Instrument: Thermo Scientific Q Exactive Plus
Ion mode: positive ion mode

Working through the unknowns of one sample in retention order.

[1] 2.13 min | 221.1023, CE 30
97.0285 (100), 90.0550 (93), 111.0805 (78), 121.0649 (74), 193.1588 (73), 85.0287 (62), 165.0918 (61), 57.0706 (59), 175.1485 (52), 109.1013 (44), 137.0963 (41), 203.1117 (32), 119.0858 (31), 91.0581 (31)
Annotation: Ion formula probably C9H17O6+. The spectrum may be mixed.
Annotated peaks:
  m/z 57.0706 C4H9+
  m/z 85.0287 C4H5O2+
  m/z 97.0285 C5H5O2+
  m/z 109.1013 C8H13+
  m/z 111.0805 C7H11O+
  m/z 121.0649 C8H9O+

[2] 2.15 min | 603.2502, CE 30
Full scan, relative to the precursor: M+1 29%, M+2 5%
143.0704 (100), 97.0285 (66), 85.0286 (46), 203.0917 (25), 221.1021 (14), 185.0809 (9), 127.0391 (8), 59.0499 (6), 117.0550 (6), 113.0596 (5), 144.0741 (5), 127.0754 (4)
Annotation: Likely formula C24H42O17 ([M+H]+, ion C24H43O17+).
Annotated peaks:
  m/z 59.0499 C3H7O+
  m/z 85.0286 C4H5O2+
  m/z 97.0285 C5H5O2+
  m/z 113.0596 C6H9O2+
  m/z 117.0550 C5H9O3+
  m/z 127.0391 C6H7O3+
  m/z 127.0754 C7H11O2+
  m/z 143.0704 C7H11O3+
  m/z 185.0809 C9H13O4+
  m/z 203.0917 C9H15O5+
  m/z 221.1021 C9H17O6+

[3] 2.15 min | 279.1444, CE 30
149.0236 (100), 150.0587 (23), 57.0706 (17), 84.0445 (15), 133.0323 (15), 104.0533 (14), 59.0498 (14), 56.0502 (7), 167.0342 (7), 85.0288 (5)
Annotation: Low-mass fragments fit 84.0445 C4H6NO+, 59.0498 C3H7O+, 57.0706 C4H9+, 56.0502 C3H6N+. The spectrum may be mixed.
